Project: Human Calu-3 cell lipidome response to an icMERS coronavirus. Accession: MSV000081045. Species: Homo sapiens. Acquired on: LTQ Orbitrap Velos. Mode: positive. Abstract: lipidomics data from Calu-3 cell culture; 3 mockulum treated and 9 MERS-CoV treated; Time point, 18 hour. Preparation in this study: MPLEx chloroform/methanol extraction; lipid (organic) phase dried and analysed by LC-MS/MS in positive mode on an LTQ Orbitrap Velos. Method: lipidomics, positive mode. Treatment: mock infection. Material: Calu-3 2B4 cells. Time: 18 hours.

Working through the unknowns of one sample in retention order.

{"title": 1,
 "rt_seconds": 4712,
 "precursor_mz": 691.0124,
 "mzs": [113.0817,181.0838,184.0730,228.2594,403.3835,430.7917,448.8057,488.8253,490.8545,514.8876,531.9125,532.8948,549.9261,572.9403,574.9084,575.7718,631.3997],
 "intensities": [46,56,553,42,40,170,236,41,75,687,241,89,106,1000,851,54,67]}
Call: Reads as inorganic or metal-containing ion. Confidence 0.80.

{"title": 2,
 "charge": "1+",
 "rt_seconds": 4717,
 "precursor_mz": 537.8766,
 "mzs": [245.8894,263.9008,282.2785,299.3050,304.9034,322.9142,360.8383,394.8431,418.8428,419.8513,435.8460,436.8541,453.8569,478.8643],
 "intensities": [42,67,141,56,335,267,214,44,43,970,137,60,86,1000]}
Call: Reads as inorganic or metal-containing ion. Confidence 0.80.

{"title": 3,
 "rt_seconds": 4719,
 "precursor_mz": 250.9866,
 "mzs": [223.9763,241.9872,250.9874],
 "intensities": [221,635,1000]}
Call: Reads as inorganic or metal-containing ion. Confidence 0.80.

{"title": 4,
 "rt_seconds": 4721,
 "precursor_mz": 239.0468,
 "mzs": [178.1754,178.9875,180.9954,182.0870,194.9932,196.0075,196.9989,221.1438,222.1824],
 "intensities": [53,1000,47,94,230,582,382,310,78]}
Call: Reads as inorganic or metal-containing ion. This scan alone may not settle the call. Confidence 0.78.

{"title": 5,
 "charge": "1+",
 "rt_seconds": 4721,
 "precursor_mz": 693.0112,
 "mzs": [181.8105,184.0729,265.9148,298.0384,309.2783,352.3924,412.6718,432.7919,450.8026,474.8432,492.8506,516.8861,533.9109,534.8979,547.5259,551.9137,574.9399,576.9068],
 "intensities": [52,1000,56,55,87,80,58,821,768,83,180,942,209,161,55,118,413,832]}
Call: Reads as inorganic or metal-containing ion. Confidence 0.80.

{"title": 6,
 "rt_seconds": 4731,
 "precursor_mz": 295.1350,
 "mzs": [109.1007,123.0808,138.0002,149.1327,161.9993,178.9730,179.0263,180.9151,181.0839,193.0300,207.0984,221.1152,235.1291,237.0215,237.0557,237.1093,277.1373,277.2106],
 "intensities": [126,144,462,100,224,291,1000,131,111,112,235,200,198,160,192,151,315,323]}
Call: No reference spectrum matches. No confident formula. Fragments with one fitting formula: 149.1327 C11H17+, 123.0808 C8H11O+, 109.1007 C8H13+.

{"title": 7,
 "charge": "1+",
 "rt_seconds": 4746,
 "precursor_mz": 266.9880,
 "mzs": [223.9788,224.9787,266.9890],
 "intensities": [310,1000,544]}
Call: Reads as inorganic or metal-containing ion. Confidence 0.80.

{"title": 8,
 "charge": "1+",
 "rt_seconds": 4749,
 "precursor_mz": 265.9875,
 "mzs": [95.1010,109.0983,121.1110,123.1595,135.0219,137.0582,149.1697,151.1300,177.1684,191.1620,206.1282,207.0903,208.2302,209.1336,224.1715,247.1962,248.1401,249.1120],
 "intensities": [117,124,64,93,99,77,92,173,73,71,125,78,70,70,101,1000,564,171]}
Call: Reads as inorganic or metal-containing ion. This scan alone may not settle the call. Confidence 0.78.

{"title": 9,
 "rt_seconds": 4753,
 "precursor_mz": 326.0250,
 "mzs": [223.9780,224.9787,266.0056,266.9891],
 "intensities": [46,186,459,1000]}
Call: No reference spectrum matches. Formula candidates: C14H7F3NO5+ (score 0.29, explains 83%). Neutral losses: C2H4O2 to 266.0056.

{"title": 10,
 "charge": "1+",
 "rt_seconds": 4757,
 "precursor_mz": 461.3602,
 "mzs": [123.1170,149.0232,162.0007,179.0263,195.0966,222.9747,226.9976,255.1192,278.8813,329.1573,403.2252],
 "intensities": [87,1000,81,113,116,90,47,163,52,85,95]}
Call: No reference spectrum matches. Formula candidates: C29H49O4+ (score 0.20, explains 32%). Fragments with one fitting formula: 123.1170 C9H15+.

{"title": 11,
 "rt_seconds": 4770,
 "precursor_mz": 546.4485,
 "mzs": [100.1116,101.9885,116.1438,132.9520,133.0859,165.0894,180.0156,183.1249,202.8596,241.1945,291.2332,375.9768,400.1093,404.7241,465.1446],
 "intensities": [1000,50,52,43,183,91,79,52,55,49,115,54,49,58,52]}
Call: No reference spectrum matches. Formula candidates: C34H60NO4+ (score 0.64, explains 46%). Assuming C34H60NO4+: peaks explained: 241.1945 C18H25+, 116.1438 C7H18N+, 100.1116 C6H14N+.

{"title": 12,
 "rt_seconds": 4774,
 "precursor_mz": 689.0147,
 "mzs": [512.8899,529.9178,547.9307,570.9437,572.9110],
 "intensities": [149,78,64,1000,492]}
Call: Reads as inorganic or metal-containing ion. Confidence 0.80.

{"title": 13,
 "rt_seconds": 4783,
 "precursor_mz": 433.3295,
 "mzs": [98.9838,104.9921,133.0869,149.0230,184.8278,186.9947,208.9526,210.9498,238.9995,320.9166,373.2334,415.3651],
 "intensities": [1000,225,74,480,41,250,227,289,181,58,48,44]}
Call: Tentative composition C27H45O4+. This scan alone may not settle the call.

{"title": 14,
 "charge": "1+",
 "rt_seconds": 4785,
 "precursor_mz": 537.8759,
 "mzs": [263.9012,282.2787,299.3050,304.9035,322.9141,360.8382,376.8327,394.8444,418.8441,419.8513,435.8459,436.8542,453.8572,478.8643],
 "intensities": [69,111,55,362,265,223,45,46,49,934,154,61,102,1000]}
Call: Reads as inorganic or metal-containing ion. Confidence 0.80.

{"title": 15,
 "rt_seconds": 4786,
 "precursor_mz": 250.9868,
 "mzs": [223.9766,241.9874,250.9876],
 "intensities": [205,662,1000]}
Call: Reads as inorganic or metal-containing ion. Confidence 0.80.

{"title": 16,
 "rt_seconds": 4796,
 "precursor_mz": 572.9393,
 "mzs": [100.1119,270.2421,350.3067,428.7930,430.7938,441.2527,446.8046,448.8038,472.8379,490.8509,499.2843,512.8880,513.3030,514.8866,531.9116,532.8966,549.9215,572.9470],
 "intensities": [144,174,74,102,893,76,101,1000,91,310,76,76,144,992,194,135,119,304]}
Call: Reads as inorganic or metal-containing ion. Confidence 0.80.

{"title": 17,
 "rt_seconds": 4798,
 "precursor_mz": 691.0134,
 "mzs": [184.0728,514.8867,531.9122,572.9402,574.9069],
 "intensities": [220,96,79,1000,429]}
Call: Reads as inorganic or metal-containing ion. Confidence 0.80.

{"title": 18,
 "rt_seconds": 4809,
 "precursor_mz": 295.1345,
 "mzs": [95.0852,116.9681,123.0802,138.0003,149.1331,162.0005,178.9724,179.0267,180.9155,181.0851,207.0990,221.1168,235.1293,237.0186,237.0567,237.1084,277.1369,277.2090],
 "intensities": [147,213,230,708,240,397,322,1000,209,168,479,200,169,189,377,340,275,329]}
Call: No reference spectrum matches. No confident formula. Fragments with one fitting formula: 123.0802 C8H11O+, 95.0852 C7H11+.

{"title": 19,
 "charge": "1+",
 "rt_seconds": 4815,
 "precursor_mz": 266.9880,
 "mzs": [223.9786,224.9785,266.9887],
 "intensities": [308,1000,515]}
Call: Reads as inorganic or metal-containing ion. Confidence 0.80.

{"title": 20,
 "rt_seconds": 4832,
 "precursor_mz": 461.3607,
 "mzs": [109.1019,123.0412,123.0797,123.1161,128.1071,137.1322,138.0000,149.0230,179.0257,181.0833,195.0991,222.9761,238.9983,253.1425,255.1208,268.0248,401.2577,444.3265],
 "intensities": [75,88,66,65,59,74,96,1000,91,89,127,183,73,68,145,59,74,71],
 "ann": ["C8H13+","","C8H11O+","C9H15+","","C10H17+","","C8H5O3+","","","","","","C14H21O4+","","","",""]}
Call: Tentative composition C29H49O4+. Confidence 0.72.
Ranked candidates for C29H48O4 [M+H]+: 1-O-decyl 2-O-undecyl benzene-1,2-dicarboxylate, CCCCCCCCCCCOC(=O)c1ccccc1C(=O)OCCCCCCCCCC, p=0.11; 2-henicosoxycarbonylbenzoic acid, CCCCCCCCCCCCCCCCCCCCCOC(=O)c1ccccc1C(=O)O, p=0.04; none of these, p=0.85

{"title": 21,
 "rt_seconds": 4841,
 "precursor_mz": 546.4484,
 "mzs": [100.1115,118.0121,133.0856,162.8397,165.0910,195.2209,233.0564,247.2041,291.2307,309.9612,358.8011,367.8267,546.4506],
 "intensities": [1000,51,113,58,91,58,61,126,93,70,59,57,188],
 "ann": ["C6H14N+","","","","C10H13O2+","","","C17H27O+","C19H31O2+","","","","precursor"]}
Call: Tentative composition C34H60NO4+. This scan alone may not settle the call. Confidence 0.73.

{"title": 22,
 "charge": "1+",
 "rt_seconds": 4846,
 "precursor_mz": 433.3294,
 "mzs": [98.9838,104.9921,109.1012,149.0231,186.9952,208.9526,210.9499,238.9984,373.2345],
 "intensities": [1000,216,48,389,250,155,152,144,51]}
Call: Tentative composition C27H45O4+. This scan alone may not settle the call. Some main peaks are unassigned, so the spectrum may be mixed.

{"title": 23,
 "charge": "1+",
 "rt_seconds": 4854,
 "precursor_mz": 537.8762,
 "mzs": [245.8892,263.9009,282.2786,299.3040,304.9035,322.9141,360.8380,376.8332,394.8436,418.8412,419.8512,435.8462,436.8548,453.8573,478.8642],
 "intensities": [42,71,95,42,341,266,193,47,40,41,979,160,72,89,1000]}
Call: Reads as inorganic or metal-containing ion. Confidence 0.80.

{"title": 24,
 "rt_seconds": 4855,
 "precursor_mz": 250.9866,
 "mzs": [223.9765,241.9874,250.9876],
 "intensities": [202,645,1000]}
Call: Reads as inorganic or metal-containing ion. Confidence 0.80.

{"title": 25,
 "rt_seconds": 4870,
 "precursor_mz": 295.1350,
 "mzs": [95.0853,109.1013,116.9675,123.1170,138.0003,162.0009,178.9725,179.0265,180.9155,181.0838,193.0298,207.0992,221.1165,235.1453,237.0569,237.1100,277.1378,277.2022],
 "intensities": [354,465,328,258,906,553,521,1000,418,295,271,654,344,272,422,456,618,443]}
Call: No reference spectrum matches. No confident formula. Fragments with one fitting formula: 123.1170 C9H15+, 109.1013 C8H13+, 95.0853 C7H11+.
